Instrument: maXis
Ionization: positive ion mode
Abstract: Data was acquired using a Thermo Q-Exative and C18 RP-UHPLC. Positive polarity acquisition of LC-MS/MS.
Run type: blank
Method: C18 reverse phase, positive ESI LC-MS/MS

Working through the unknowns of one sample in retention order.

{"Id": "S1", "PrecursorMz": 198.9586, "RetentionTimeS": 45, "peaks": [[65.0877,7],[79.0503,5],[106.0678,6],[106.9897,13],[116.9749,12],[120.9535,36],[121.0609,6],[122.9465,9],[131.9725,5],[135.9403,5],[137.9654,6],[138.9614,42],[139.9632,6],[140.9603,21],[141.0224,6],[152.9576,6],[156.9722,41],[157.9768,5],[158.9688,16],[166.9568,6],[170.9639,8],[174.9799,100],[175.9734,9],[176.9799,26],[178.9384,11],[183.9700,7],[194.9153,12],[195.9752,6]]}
Likely inorganic or metal-containing ion. (p = 0.80)

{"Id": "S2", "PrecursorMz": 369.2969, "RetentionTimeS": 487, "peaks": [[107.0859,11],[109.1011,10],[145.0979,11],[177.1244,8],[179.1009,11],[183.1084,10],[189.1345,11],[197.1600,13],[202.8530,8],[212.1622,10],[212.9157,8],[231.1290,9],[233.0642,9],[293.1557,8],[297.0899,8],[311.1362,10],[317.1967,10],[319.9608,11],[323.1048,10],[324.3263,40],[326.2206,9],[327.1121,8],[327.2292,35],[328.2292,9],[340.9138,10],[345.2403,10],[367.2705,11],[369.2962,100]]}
No formula scored well. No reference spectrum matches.

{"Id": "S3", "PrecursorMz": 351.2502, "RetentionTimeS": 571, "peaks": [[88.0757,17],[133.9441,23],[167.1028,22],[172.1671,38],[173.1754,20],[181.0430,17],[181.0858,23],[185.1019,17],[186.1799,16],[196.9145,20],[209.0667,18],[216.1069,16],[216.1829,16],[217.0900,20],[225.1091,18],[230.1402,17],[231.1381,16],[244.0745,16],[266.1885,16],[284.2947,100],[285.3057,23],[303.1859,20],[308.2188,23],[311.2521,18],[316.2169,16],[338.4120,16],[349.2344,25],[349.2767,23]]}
No formula scored well. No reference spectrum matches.

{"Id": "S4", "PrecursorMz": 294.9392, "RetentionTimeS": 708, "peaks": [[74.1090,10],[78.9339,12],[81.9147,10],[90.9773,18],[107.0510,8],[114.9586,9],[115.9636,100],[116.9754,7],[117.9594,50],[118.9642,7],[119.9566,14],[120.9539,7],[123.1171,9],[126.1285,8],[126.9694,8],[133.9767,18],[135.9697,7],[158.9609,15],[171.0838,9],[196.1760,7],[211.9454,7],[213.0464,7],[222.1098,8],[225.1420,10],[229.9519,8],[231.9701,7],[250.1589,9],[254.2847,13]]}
No formula scored well. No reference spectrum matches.

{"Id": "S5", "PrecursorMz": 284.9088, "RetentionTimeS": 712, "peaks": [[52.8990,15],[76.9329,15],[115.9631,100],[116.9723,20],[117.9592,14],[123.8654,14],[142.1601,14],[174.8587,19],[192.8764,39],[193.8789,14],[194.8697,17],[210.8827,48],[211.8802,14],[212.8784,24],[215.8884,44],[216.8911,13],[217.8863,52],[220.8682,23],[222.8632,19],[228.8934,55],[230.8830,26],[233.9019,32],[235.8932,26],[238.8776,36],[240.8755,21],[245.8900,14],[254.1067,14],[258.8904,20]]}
Likely inorganic or metal-containing ion. This scan alone may not settle the call. (p = 0.63)
